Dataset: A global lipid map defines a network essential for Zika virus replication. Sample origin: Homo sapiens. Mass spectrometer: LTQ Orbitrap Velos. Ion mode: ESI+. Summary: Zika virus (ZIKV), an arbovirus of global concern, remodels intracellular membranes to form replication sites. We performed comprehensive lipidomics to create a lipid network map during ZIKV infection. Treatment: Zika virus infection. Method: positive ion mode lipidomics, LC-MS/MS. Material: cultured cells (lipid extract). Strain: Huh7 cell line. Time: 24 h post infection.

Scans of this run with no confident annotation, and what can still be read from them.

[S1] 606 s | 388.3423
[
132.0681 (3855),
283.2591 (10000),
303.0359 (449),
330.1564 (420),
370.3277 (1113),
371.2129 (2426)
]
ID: Ion formula C22H46NO4+; adduct and structure open. This scan alone may not settle the call. Much of the strong signal is not assigned to this ion.

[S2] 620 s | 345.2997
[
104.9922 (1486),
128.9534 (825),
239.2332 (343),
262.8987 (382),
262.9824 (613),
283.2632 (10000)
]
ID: [M+H]+ of C20H40O4; probably 2-(2-hydroxyethoxy)ethyl hexadecanoate, CCCCCCCCCCCCCCCC(=O)OCCOCCO or a near isomer. Likely class: Fatty Acyls. Estimated probability 0.72.
Peak assignments: m/z 283.2632 C18H35O2+ (C2H6O2 lost)
Structure candidates for C20H40O4 [M+H]+, most likely first: 2-(2-hydroxyethoxy)ethyl hexadecanoate, CCCCCCCCCCCCCCCC(=O)OCCOCCO 0.72; not listed 0.28

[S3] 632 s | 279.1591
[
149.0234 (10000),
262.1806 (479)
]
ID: Likely formula C16H22O4 ([M+H]+, ion C16H23O4+). Likely class: Benzene and substituted derivatives. Estimated probability 0.98.
Peak assignments: m/z 149.0234 C8H5O3+ (C8H18O lost)
Structure candidates for C16H22O4 [M+H]+, most likely first: Dibutyl phthalate, CCCCOC(=O)c1ccccc1C(=O)OCCCC 0.30; Diisobutyl phthalate, CC(C)COC(=O)c1ccccc1C(=O)OCC(C)C 0.11; MEHP, CCCCC(CC)COC(=O)c1ccccc1C(=O)O 0.07; Octyl hydrogen phthalate, CCCCCCCCOC(=O)c1ccccc1C(=O)O 0.05; not listed 0.47

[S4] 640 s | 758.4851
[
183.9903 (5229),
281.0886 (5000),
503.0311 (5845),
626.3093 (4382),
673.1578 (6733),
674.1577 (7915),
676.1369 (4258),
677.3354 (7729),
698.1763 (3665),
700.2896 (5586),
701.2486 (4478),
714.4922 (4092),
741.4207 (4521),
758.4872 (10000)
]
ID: Ion formula probably C44H64N5O6+. Another ion of the same compound would help confirm this. Much of the strong signal is not assigned to this ion.

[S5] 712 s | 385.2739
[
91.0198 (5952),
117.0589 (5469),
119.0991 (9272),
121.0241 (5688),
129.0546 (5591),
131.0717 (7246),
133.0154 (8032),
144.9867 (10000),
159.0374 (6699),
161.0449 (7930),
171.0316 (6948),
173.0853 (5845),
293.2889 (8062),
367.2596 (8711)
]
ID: Ion formula C25H37O3+; adduct and structure open. This scan alone may not settle the call. Much of the strong signal is not assigned to this ion.

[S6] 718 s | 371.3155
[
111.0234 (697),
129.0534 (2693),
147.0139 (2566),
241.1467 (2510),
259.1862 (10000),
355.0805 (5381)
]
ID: Ion formula C22H43O4+; adduct and structure open. This scan alone may not settle the call. Much of the strong signal is not assigned to this ion.

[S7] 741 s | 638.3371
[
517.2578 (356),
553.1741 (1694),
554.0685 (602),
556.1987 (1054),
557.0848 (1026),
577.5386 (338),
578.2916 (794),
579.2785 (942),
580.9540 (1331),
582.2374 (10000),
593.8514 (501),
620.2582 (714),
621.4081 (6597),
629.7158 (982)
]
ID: Ion formula probably C33H54NO7P2+. Another ion of the same compound would help confirm this. Much of the strong signal is not assigned to this ion.

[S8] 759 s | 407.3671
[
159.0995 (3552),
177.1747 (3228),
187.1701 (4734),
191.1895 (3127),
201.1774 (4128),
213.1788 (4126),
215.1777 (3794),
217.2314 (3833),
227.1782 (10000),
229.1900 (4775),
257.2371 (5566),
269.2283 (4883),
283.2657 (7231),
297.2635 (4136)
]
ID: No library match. Formula: undetermined.
